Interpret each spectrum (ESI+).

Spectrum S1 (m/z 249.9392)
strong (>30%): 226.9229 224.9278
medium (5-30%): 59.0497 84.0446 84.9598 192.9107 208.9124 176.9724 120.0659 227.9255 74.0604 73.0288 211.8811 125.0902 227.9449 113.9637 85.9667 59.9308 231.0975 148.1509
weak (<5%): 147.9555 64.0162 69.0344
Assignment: Reads as inorganic or metal-containing ion. Estimated probability 0.65. RT 1.0 min.

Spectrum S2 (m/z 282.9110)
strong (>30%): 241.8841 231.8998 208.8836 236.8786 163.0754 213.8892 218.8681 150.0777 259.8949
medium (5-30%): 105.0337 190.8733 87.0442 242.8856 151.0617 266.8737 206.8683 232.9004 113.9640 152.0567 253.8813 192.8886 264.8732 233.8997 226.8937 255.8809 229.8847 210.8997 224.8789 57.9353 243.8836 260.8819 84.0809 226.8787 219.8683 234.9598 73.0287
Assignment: Reads as inorganic or metal-containing ion. Estimated probability 0.80. RT 0.9 min.

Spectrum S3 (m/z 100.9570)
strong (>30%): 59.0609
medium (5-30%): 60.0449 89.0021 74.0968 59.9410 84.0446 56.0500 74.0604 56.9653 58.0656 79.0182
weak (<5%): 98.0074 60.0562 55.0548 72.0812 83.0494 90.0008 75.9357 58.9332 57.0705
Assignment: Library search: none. No formula scored well. RT 0.8 min.

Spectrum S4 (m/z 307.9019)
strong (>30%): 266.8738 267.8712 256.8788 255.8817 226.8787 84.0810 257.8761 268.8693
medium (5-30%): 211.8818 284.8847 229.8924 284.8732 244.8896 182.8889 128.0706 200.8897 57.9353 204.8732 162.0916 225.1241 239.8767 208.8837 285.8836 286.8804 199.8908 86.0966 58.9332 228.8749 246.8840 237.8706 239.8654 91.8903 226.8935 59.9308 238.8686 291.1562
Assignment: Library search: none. No formula scored well. Fragments with one fitting formula: 86.0966 C5H12N+, 84.0810 C5H10N+. Often a marker: 84.0810 (lysine or pipecolate immonium); isomers are possible. RT 0.9 min.

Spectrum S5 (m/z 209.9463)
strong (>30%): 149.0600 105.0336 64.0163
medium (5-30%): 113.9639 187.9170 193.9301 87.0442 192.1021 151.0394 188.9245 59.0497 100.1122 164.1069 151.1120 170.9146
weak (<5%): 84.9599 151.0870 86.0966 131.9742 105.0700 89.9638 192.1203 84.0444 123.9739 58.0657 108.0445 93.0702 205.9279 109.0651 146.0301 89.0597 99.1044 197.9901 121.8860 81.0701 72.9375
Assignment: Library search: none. No formula scored well. RT 0.8 min.

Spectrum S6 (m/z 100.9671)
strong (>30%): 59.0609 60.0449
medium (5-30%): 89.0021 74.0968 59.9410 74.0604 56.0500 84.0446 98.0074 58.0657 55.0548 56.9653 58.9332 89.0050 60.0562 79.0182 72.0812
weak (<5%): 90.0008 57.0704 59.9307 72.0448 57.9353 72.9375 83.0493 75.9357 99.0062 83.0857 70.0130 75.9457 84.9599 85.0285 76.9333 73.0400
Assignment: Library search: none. No formula scored well. RT 0.9 min.

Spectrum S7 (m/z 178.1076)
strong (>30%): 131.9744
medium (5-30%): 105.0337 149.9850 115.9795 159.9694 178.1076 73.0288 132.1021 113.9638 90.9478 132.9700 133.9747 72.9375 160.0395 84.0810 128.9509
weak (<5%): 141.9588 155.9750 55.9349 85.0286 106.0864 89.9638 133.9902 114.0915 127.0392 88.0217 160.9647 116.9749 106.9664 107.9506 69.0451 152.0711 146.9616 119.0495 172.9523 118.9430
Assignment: Ion formula probably C7H16NO4+. Much of the strong signal is not assigned to this ion. RT 1.2 min.

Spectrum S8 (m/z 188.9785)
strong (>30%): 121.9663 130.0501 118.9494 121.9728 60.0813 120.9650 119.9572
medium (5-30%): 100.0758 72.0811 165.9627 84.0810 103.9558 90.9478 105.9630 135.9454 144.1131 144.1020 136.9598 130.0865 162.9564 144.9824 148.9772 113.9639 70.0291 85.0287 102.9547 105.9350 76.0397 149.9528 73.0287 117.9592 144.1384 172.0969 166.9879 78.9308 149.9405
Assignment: Reads as inorganic or metal-containing ion. Estimated probability 0.65. RT 0.9 min.

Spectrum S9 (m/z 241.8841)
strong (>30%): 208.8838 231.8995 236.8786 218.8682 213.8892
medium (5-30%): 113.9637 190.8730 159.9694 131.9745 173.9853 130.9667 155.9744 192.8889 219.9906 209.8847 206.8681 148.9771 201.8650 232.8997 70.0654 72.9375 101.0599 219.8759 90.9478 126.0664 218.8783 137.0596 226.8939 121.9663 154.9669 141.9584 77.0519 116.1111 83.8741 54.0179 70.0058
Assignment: Reads as inorganic or metal-containing ion. Estimated probability 0.80. RT 1.0 min.

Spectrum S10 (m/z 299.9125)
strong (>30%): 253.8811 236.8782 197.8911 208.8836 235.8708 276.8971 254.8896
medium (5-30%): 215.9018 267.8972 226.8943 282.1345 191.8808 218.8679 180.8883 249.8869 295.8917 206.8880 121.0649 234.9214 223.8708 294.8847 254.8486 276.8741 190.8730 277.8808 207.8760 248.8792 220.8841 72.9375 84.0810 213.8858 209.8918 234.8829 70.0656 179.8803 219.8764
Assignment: Reads as inorganic or metal-containing ion. Estimated probability 0.80. RT 0.8 min.

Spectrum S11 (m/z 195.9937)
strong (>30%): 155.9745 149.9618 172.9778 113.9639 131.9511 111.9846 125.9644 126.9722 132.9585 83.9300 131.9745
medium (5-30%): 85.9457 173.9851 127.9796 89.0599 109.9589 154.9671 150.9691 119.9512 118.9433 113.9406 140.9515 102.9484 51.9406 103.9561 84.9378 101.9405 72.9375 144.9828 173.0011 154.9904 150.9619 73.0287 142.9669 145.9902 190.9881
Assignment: Reads as inorganic or metal-containing ion. Estimated probability 0.80. RT 0.8 min.

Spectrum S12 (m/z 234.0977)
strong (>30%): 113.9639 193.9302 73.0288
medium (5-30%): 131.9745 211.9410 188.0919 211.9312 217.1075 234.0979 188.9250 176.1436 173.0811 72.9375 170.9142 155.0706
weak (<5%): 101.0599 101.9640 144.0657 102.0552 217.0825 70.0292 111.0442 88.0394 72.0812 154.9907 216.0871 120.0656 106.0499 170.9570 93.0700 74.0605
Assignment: Ion formula probably C9H16NO6+. This ion alone may not settle the call. Much of the strong signal is not assigned to this ion. RT 0.8 min.

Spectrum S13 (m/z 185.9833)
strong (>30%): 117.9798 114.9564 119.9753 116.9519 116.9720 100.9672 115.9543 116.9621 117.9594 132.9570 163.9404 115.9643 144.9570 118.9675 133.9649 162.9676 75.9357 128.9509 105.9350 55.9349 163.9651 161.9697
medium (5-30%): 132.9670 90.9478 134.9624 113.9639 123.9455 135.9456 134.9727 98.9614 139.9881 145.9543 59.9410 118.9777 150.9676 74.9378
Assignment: Reads as inorganic or metal-containing ion. Estimated probability 0.80. RT 0.9 min.

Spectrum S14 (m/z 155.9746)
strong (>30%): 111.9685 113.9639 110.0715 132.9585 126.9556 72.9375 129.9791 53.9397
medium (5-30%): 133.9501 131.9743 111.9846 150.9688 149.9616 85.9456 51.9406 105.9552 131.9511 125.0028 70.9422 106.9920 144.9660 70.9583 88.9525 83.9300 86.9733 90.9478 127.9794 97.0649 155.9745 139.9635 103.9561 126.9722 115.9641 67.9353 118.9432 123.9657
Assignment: Reads as inorganic or metal-containing ion. Estimated probability 0.80. RT 1.0 min.

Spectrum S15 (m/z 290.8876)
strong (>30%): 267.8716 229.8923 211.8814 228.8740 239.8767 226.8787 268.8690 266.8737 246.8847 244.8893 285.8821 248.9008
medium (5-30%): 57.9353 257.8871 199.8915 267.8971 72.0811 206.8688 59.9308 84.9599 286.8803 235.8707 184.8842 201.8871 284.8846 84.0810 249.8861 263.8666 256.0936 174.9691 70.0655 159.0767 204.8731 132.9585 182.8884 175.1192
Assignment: Reads as inorganic or metal-containing ion. Estimated probability 0.65. RT 0.8 min.

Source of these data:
Source: Mus musculus
Instrument: Q Exactive
Method: C18 positive mode DDA Q Exactive
Material: feces
Study: Maternal Infant Mouse Antibiotics
Keywords: antibiotics, milk
